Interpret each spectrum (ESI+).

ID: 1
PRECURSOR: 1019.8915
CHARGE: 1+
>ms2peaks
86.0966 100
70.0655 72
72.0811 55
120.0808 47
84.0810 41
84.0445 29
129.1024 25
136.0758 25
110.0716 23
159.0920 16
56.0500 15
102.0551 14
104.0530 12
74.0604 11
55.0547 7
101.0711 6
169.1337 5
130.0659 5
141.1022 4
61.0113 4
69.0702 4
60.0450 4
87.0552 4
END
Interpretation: Low-mass fragments fit 169.1337 C9H17N2O+, 159.0920 C10H11N2+, 136.0758 C8H10NO+, 130.0659 C9H8N+, 129.1024 C6H13N2O+, 120.0808 C8H10N+, 110.0716 C5H8N3+, 102.0551 C4H8NO2+, 101.0711 C4H9N2O+, 86.0966 C5H12N+, 84.0810 C5H10N+, 84.0445 C4H6NO+, 74.0604 C3H8NO+, 72.0811 C4H10N+, 70.0655 C4H8N+, 56.0500 C3H6N+, 55.0547 C4H7+. Often a marker: 159.0920 (tryptophan immonium), 136.0758 (tyrosine immonium), 120.0808 (phenylalanine immonium); isomers are possible. No formula scored well. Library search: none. RT 346 s.

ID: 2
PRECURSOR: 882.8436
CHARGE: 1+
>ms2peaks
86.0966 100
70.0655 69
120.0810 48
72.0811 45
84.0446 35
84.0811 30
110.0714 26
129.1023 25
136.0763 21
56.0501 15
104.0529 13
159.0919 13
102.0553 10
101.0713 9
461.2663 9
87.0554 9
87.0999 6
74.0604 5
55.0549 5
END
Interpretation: Low-mass fragments fit 159.0919 C10H11N2+, 136.0763 C8H10NO+, 129.1023 C6H13N2O+, 120.0810 C8H10N+, 110.0714 C5H8N3+, 102.0553 C4H8NO2+, 101.0713 C4H9N2O+, 87.0554 C3H7N2O+, 86.0966 C5H12N+, 84.0811 C5H10N+, 84.0446 C4H6NO+, 74.0604 C3H8NO+, 72.0811 C4H10N+, 70.0655 C4H8N+, 56.0501 C3H6N+, 55.0549 C4H7+. Often a marker: 136.0763 (tyrosine immonium), 120.0810 (phenylalanine immonium), 110.0714 (histidine immonium); isomers are possible. No formula scored well. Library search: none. RT 347 s.

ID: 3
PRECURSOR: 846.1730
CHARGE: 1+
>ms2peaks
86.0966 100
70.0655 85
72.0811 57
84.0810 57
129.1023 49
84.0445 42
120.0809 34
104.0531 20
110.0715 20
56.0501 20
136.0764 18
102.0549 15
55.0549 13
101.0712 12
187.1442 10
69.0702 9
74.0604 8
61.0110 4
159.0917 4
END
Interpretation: Low-mass fragments fit 136.0764 C8H10NO+, 129.1023 C6H13N2O+, 120.0809 C8H10N+, 110.0715 C5H8N3+, 102.0549 C4H8NO2+, 101.0712 C4H9N2O+, 86.0966 C5H12N+, 84.0810 C5H10N+, 84.0445 C4H6NO+, 74.0604 C3H8NO+, 72.0811 C4H10N+, 70.0655 C4H8N+, 69.0702 C5H9+, 56.0501 C3H6N+, 55.0549 C4H7+. Often a marker: 136.0764 (tyrosine immonium), 120.0809 (phenylalanine immonium), 110.0715 (histidine immonium); isomers are possible. No formula scored well. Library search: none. RT 348 s.

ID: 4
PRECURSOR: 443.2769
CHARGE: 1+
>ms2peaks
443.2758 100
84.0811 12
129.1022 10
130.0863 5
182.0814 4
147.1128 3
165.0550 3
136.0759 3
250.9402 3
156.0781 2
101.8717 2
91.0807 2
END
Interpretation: Low-mass fragments fit 147.1128 C6H15N2O2+, 136.0759 C8H10NO+, 130.0863 C6H12NO2+, 129.1022 C6H13N2O+, 84.0811 C5H10N+. Often a marker: 136.0759 (tyrosine immonium), 84.0811 (lysine or pipecolate immonium); isomers are possible. No formula scored well. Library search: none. RT 350 s.

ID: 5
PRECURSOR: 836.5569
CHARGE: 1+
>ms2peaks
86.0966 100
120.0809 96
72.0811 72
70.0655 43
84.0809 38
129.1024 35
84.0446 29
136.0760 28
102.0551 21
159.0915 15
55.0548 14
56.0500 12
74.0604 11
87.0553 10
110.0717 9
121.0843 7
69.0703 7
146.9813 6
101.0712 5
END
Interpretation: Low-mass fragments fit 159.0915 C10H11N2+, 136.0760 C8H10NO+, 129.1024 C6H13N2O+, 120.0809 C8H10N+, 102.0551 C4H8NO2+, 101.0712 C4H9N2O+, 87.0553 C3H7N2O+, 86.0966 C5H12N+, 84.0809 C5H10N+, 84.0446 C4H6NO+, 74.0604 C3H8NO+, 72.0811 C4H10N+, 70.0655 C4H8N+, 69.0703 C5H9+, 56.0500 C3H6N+, 55.0548 C4H7+. Often a marker: 159.0915 (tryptophan immonium), 136.0760 (tyrosine immonium), 120.0809 (phenylalanine immonium); isomers are possible. No formula scored well. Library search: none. RT 356 s.

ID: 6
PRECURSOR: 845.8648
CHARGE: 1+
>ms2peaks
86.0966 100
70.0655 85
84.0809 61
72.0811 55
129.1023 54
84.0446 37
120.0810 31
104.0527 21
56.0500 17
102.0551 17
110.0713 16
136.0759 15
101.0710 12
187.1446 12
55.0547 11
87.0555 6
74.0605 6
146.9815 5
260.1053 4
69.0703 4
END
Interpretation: Low-mass fragments fit 136.0759 C8H10NO+, 129.1023 C6H13N2O+, 120.0810 C8H10N+, 110.0713 C5H8N3+, 102.0551 C4H8NO2+, 101.0710 C4H9N2O+, 87.0555 C3H7N2O+, 86.0966 C5H12N+, 84.0809 C5H10N+, 84.0446 C4H6NO+, 74.0605 C3H8NO+, 72.0811 C4H10N+, 70.0655 C4H8N+, 56.0500 C3H6N+, 55.0547 C4H7+. Often a marker: 120.0810 (phenylalanine immonium), 110.0713 (histidine immonium), 86.0966 (leucine or isoleucine immonium); isomers are possible. No formula scored well. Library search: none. RT 359 s.

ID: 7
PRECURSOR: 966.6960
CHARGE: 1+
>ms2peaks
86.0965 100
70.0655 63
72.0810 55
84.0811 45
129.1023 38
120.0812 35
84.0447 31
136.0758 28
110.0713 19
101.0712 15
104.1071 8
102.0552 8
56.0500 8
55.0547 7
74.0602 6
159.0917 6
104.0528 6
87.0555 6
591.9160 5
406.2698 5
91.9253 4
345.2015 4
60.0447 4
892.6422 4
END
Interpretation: Low-mass fragments fit 159.0917 C10H11N2+, 136.0758 C8H10NO+, 129.1023 C6H13N2O+, 120.0812 C8H10N+, 110.0713 C5H8N3+, 104.1071 C5H14NO+, 102.0552 C4H8NO2+, 101.0712 C4H9N2O+, 87.0555 C3H7N2O+, 86.0965 C5H12N+, 84.0811 C5H10N+, 84.0447 C4H6NO+, 74.0602 C3H8NO+, 72.0810 C4H10N+, 70.0655 C4H8N+, 56.0500 C3H6N+, 55.0547 C4H7+. Often a marker: 136.0758 (tyrosine immonium), 120.0812 (phenylalanine immonium), 110.0713 (histidine immonium); isomers are possible. No formula scored well. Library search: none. RT 361 s.

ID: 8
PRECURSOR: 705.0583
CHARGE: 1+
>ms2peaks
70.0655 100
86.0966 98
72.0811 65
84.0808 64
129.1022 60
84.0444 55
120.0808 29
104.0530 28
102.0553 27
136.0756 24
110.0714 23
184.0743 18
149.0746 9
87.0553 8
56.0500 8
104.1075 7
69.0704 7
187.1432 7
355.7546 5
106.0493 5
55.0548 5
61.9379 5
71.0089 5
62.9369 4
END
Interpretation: Low-mass fragments fit 129.1022 C6H13N2O+, 120.0808 C8H10N+, 110.0714 C5H8N3+, 106.0493 C3H8NO3+, 104.1075 C5H14NO+, 102.0553 C4H8NO2+, 87.0553 C3H7N2O+, 86.0966 C5H12N+, 84.0808 C5H10N+, 84.0444 C4H6NO+, 72.0811 C4H10N+, 70.0655 C4H8N+, 69.0704 C5H9+, 56.0500 C3H6N+, 55.0548 C4H7+. Often a marker: 120.0808 (phenylalanine immonium), 110.0714 (histidine immonium), 84.0808 (lysine or pipecolate immonium); isomers are possible. No formula scored well. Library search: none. RT 363 s.

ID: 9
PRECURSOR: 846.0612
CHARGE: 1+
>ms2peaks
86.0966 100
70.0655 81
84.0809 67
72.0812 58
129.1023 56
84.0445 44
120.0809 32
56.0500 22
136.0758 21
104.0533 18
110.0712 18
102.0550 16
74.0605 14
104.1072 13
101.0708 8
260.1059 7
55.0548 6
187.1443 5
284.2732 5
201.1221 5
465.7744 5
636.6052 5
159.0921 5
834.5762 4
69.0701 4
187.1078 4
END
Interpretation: Low-mass fragments fit 136.0758 C8H10NO+, 129.1023 C6H13N2O+, 120.0809 C8H10N+, 110.0712 C5H8N3+, 104.1072 C5H14NO+, 102.0550 C4H8NO2+, 101.0708 C4H9N2O+, 86.0966 C5H12N+, 84.0809 C5H10N+, 84.0445 C4H6NO+, 74.0605 C3H8NO+, 72.0812 C4H10N+, 70.0655 C4H8N+, 56.0500 C3H6N+, 55.0548 C4H7+. Often a marker: 136.0758 (tyrosine immonium), 120.0809 (phenylalanine immonium), 110.0712 (histidine immonium); isomers are possible. No formula scored well. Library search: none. RT 375 s.

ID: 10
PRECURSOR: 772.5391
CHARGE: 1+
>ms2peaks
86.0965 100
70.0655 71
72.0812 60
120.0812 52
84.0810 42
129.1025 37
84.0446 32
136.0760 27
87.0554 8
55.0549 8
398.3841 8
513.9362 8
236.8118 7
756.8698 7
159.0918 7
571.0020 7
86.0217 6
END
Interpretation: Low-mass fragments fit 159.0918 C10H11N2+, 136.0760 C8H10NO+, 129.1025 C6H13N2O+, 120.0812 C8H10N+, 87.0554 C3H7N2O+, 86.0965 C5H12N+, 84.0810 C5H10N+, 84.0446 C4H6NO+, 72.0812 C4H10N+, 70.0655 C4H8N+, 55.0549 C4H7+. Often a marker: 136.0760 (tyrosine immonium), 120.0812 (phenylalanine immonium), 86.0965 (leucine or isoleucine immonium); isomers are possible. No formula scored well. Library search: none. RT 376 s.

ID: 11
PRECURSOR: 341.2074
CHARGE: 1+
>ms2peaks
341.2071 100 (precursor)
323.1960 16 (C17H27N2O4+ (H2O lost))
62.9822 11
97.1015 2 (C7H13+)
81.0700 2 (C6H9+)
67.9890 2 (C3O2+•)
END
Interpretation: Best ion formula, uncertain: C17H29N2O5+. This scan alone may not settle the call. Estimated probability 0.82. RT 379 s.

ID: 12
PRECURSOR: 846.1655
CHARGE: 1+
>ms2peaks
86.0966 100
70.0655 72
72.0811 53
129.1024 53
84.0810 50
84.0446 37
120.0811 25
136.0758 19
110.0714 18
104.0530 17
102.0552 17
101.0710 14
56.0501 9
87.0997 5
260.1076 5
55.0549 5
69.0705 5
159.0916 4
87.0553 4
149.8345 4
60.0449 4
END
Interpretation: Low-mass fragments fit 136.0758 C8H10NO+, 129.1024 C6H13N2O+, 120.0811 C8H10N+, 110.0714 C5H8N3+, 102.0552 C4H8NO2+, 101.0710 C4H9N2O+, 86.0966 C5H12N+, 84.0810 C5H10N+, 84.0446 C4H6NO+, 72.0811 C4H10N+, 70.0655 C4H8N+, 56.0501 C3H6N+, 55.0549 C4H7+. Often a marker: 136.0758 (tyrosine immonium), 120.0811 (phenylalanine immonium), 110.0714 (histidine immonium); isomers are possible. No formula scored well. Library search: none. RT 389 s.

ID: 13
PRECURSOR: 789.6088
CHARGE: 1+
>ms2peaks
184.0736 100 (C5H15NO4P+)
86.0964 49 (C5H12N+)
72.0811 24 (C4H10N+)
70.0656 20 (C4H8N+)
84.0813 12 (C5H10N+)
120.0811 7 (C8H10N+)
185.0764 7
84.0444 6 (C4H6NO+)
129.1023 6 (C6H13N2O+)
110.0720 6
117.1556 5
599.1658 4
267.1382 4 (C18H19O2+)
194.1128 4
END
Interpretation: Best ion formula, uncertain: C43H86N2O8P+. Estimated probability 0.64. RT 393 s.

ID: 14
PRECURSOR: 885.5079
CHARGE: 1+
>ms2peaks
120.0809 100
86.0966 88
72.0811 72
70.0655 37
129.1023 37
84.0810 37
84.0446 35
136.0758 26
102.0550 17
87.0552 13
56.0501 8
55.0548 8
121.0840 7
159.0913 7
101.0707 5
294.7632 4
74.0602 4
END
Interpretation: Low-mass fragments fit 159.0913 C10H11N2+, 136.0758 C8H10NO+, 129.1023 C6H13N2O+, 120.0809 C8H10N+, 102.0550 C4H8NO2+, 87.0552 C3H7N2O+, 86.0966 C5H12N+, 84.0810 C5H10N+, 84.0446 C4H6NO+, 72.0811 C4H10N+, 70.0655 C4H8N+, 56.0501 C3H6N+, 55.0548 C4H7+. Often a marker: 136.0758 (tyrosine immonium), 120.0809 (phenylalanine immonium), 86.0966 (leucine or isoleucine immonium); isomers are possible. No formula scored well. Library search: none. RT 402 s.

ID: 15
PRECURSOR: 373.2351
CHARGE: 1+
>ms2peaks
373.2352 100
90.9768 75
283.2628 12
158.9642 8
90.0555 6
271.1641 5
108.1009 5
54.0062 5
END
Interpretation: Best ion formula, uncertain: C21H34NaO4+. Another ion of the same compound would help confirm this. RT 413 s.
